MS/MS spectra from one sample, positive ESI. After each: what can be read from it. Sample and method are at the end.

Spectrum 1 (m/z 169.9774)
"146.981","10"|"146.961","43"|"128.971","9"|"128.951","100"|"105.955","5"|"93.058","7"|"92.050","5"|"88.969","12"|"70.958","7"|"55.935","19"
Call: Reads as inorganic or metal-containing ion. (p = 0.80). Retention 0.9 min.

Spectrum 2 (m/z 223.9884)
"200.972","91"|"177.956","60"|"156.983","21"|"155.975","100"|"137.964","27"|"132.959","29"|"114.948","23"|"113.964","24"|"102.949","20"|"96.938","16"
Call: Reads as inorganic or metal-containing ion. (p = 0.80). Retention 0.9 min.

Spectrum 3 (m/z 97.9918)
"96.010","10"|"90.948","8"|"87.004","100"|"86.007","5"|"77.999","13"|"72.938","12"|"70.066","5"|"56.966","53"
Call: Reads as inorganic or metal-containing ion. (p = 0.80). Retention 0.9 min.

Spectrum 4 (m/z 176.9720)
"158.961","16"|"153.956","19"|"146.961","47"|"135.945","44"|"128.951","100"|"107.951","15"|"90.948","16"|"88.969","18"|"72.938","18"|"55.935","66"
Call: Reads as inorganic or metal-containing ion. (p = 0.80). Retention 0.9 min.

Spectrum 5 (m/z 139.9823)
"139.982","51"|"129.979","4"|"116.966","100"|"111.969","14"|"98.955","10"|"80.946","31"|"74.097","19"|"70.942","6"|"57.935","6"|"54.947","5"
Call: Reads as inorganic or metal-containing ion. (p = 0.80). Retention 0.9 min.

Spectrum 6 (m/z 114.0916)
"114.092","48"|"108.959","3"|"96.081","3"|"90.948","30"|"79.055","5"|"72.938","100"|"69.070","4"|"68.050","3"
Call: Ion formula probably C6H12NO+. Some main peaks are unassigned, so the spectrum may be mixed. Retention 0.9 min.

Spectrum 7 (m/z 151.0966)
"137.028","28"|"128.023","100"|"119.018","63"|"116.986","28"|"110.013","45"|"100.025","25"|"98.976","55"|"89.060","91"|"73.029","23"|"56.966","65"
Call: Ion formula C6H15O4+; adduct and structure open. Some main peaks are unassigned, so the spectrum may be mixed. Retention 0.9 min.

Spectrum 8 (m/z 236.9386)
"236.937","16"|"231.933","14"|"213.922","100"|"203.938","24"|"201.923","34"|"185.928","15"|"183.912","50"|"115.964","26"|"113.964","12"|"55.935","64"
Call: Reads as inorganic or metal-containing ion. (p = 0.80). Retention 0.9 min.

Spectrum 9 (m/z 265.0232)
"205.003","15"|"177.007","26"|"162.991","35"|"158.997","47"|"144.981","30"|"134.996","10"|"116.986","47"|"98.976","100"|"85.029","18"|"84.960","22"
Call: Probably not a sample metabolite as such: calcium adduct ion, CaC7H13O8+. (p = 0.92). Retention 0.9 min.

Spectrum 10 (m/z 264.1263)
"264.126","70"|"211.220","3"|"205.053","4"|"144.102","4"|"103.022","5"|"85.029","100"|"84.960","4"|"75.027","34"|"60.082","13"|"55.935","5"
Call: Ion formula C11H22NO4S+; adduct and structure open. (p = 0.97). Retention 1.0 min.
Chance of each structure for C11H21NO4S [M+H]+: CSCCC(=O)OC(CC(=O)[O-])C[N+](C)(C)C: 0.30; something else: 0.70
Assigned peaks: 264.126 = C11H22NO4S+ (precursor); 205.053 = C8H13O4S+ (loss of C3H9N); 103.022 = C4H7OS+; 85.029 = C4H5O2+; 75.027 = C3H7S+; 60.082 = C3H10N+

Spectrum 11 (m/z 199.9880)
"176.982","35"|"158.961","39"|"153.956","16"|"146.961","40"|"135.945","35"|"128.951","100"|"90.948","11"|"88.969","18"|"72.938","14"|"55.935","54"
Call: Reads as inorganic or metal-containing ion. (p = 0.80). Retention 1.0 min.

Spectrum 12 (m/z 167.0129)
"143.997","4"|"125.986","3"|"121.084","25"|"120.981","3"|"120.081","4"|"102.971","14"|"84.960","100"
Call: Reads as inorganic or metal-containing ion. This scan alone may not settle the call. (p = 0.78). Retention 1.0 min.

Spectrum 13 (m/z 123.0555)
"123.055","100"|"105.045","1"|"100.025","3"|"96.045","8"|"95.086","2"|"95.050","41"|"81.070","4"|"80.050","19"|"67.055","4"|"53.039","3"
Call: Ion formula C6H7N2O+; adduct and structure open. Retention 1.0 min.

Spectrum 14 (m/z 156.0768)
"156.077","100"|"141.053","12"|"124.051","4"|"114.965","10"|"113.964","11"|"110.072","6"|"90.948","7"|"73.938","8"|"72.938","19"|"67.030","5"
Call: C6H10N3O2+; most likely C6H9N3O2 as [M+H]+. No structure assigned. Retention 1.0 min.

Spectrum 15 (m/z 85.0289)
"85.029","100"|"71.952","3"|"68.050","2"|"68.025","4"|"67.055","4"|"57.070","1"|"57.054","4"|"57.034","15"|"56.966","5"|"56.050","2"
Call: Ion formula probably C4H5O2+. Retention 1.0 min.

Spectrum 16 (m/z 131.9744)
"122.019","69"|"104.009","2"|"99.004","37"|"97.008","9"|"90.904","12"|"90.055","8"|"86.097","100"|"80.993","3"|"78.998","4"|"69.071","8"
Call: Unassigned. Retention 1.0 min.

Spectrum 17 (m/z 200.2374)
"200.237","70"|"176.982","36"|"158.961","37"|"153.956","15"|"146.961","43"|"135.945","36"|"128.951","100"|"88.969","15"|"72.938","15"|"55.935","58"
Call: Ion formula probably C13H30N+. The call may need more than this one scan. Some main peaks are unassigned, so the spectrum may be mixed. Retention 1.0 min.

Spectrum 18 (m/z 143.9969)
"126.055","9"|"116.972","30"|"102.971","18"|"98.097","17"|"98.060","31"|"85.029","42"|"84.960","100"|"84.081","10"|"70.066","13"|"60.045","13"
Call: Probably not a sample metabolite as such: calcium adduct ion, CaC4H5N2Na+. This scan alone may not settle the call. (p = 0.78). Retention 1.0 min.

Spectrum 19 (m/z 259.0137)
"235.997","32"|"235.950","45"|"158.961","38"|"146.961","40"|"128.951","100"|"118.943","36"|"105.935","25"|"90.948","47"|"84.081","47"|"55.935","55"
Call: Reads as inorganic or metal-containing ion. (p = 0.80). Retention 1.0 min.

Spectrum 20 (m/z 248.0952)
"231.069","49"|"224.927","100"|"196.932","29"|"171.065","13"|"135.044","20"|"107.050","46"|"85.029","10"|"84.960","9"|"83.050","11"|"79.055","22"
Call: Ion formula C10H18NO4S+; adduct and structure open. (p = 0.99). Retention 1.1 min.
Assigned peaks: 231.069 = C10H15O4S+ (loss of NH3); 171.065 = C8H11O4+ (loss of C2H7NS); 135.044 = C8H7O2+; 107.050 = C7H7O+; 85.029 = C4H5O2+; 83.050 = C5H7O+; 79.055 = C6H7+

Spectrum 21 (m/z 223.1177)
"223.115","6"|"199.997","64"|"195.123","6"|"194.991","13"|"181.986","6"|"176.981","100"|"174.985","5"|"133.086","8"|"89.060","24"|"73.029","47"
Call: Ion formula C9H19O6+; adduct and structure open. Some main peaks are unassigned, so the spectrum may be mixed. Retention 1.1 min.

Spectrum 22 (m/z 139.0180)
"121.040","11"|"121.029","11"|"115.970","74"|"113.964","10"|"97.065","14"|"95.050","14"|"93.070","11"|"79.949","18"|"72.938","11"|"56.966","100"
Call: Unknown. Retention 1.1 min.

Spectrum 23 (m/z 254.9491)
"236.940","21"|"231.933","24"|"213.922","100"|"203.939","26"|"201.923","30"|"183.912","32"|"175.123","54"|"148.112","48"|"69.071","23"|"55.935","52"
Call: Probably not a sample metabolite as such: iron adduct ion, FeC4H9NO6S+. (p = 0.65). Retention 1.1 min.

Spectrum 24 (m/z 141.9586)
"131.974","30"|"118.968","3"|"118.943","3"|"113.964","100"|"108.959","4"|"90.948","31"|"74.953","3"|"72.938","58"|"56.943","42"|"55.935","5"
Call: Reads as inorganic or metal-containing ion. (p = 0.80). Retention 1.1 min.

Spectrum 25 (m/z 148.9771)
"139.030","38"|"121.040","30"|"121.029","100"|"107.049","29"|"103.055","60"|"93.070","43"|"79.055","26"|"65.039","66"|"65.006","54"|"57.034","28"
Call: No annotation. Retention 1.1 min.

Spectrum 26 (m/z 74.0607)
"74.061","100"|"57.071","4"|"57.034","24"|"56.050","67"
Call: Ion formula probably C3H8NO+. (p = 0.89). Retention 1.1 min.
Chance of each structure for C3H7NO [M+H]+: 2-aminoprop-2-en-1-ol, C=C(N)CO: 0.15; N-Methylacetamide, CNC(C)=O: 0.11; Propanamide, CCC(N)=O: 0.09; 3-aminoprop-2-en-1-ol, NC=CCO: 0.08; Aminoacetone, CC(=O)CN: 0.07; something else: 0.50
Assigned peaks: 74.061 = C3H8NO+ (precursor); 57.034 = C3H5O+ (loss of NH3); 56.050 = C3H6N+ (loss of H2O)

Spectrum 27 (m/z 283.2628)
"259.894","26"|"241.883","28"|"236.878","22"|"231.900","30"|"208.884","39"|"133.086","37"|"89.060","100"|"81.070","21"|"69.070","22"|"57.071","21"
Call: Tentatively the lipid FA 18:1 (C18H34O2, [M+H]+). Retention 1.1 min.

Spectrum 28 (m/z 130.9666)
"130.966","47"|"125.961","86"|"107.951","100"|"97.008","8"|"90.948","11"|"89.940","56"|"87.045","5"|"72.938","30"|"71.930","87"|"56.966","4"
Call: Reads as inorganic or metal-containing ion. (p = 0.80). Retention 1.2 min.

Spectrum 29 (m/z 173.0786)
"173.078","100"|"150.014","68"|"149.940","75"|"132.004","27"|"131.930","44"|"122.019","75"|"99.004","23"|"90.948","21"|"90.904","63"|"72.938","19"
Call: Ion formula probably C6H14NaO4+. This scan alone may not settle the call. Some main peaks are unassigned, so the spectrum may be mixed. Retention 1.2 min.

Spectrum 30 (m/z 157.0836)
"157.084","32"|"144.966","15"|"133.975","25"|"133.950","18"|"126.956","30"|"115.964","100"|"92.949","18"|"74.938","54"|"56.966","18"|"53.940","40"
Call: Ion formula C6H14NaO3+; adduct and structure open. This ion alone may not settle the call. Some main peaks are unassigned, so the spectrum may be mixed. Retention 1.2 min.

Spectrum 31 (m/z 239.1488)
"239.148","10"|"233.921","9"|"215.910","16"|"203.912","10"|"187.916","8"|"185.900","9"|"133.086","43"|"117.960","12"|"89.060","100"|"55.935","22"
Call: [M+H]+ of C10H22O6, probably pentaethylene glycol, OCCOCCOCCOCCOCCO. Likely class: Organooxygen compounds. (p = 0.81). Retention 1.2 min.
Chance of each structure for C10H22O6 [M+H]+: pentaethylene glycol, OCCOCCOCCOCCOCCO: 0.81; something else: 0.19
Assigned peaks: 239.148 = C10H23O6+ (precursor); 133.086 = C6H13O3+ (piece *CCOCCOCCO); 89.060 = C4H9O2+ (piece *CCOCCO)

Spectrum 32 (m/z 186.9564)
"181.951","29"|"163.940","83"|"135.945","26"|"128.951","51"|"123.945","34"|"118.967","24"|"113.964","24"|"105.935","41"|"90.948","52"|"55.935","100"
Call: Reads as inorganic or metal-containing ion. (p = 0.80). Retention 1.2 min.

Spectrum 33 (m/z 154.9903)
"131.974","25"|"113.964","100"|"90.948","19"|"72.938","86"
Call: Reads as inorganic or metal-containing ion. (p = 0.80). Retention 1.2 min.

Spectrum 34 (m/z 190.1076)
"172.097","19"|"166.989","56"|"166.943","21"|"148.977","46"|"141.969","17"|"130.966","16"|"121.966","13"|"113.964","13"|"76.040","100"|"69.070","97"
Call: Ion formula probably C8H16NO4+. The call may need more than this one scan. Some main peaks are unassigned, so the spectrum may be mixed. Retention 1.2 min.

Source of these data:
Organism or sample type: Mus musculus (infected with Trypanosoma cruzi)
Acquired on: Q Exactive
Preparation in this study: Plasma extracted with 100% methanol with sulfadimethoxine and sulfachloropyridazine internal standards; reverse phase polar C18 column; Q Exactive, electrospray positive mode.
Sample metadata: material: blood plasma; health: acute Chagas disease; treatment: benznidazole; extract: methanol (100%); latitude and longitude as deposited: 35.19 N, 97.44 W; method: polar C18, positive mode, Q Exactive
Data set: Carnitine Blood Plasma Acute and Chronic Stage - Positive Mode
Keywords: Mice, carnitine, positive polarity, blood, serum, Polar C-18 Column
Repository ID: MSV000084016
